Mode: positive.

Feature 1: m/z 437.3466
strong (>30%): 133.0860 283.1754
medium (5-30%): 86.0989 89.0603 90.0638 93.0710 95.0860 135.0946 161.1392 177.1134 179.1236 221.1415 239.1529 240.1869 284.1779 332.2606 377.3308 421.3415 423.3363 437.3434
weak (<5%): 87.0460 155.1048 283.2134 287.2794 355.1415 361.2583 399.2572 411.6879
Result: Tentative composition C23H49O7+. This scan alone may not settle the call. Estimated probability 0.78. RT = 6.4 min.
Possible structures for C23H48O7 [M+H]+ (probability): CCCCCCCCCCCOCCOCCOCCOCCOCCOCCO (0.09) | CCCCCCC(CCCC)OCCOCCOCCOCCOCCOCCO (0.05) | none of these (0.86)

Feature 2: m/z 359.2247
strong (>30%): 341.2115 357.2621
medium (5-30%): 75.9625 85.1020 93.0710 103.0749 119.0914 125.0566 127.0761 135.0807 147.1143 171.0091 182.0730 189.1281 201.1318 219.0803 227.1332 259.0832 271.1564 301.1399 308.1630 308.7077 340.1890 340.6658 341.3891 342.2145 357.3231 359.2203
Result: Fragments with one fitting formula: 127.0761 C7H11O2+, 93.0710 C7H9+, 85.1020 C6H13+. RT = 6.5 min

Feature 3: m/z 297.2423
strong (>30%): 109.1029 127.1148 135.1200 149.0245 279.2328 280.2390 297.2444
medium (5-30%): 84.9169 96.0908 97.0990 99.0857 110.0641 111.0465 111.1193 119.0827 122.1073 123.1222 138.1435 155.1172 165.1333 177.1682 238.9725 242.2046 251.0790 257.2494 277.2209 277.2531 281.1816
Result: Composition C18H33O3+; not identified further. Much of the strong signal is not assigned to this ion. RT = 6.5 min

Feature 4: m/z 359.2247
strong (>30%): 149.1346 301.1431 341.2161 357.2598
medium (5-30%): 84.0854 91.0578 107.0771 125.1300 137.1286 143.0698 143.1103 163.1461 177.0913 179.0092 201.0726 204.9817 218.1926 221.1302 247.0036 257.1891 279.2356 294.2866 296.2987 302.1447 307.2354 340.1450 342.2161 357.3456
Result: Tentative composition C22H31O4+. This scan alone may not settle the call. Much of the strong signal is not assigned to this ion. RT = 6.5 min

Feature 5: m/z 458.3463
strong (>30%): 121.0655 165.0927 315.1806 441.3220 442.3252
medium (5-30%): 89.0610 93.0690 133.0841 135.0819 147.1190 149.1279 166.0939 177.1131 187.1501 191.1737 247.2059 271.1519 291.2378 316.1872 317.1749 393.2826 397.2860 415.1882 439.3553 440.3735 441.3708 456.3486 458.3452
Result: Tentative composition C25H48NO6+. This scan alone may not settle the call. RT = 6.7 min

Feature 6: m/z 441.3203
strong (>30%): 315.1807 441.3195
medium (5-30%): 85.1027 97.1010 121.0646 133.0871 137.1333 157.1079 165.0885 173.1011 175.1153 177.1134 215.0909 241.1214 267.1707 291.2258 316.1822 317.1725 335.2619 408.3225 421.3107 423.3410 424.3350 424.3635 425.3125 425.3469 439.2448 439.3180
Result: Tentative composition C25H45O6+. This scan alone may not settle the call. Much of the strong signal is not assigned to this ion. RT = 6.7 min

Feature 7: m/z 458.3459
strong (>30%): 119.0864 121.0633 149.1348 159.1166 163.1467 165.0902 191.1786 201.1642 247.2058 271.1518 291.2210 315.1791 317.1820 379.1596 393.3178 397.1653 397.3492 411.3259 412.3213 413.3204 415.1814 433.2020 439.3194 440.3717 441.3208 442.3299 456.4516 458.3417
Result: Tentative composition C25H48NO6+. This scan alone may not settle the call. RT = 6.8 min

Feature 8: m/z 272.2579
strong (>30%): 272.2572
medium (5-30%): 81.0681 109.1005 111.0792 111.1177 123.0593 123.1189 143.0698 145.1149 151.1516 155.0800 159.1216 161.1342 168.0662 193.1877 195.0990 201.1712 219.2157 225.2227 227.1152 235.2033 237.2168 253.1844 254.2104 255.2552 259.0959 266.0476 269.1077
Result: Peaks explained: 111.1177 C8H15+, 109.1005 C8H13+. Tentative composition C16H34NO2+. RT = 6.8 min

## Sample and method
Organism or sample type: Homo sapiens
MS platform: maXis
Preparation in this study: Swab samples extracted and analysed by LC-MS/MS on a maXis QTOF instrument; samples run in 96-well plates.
Material: skin of right hand
Project: Amazon skin and environmental samples
Repository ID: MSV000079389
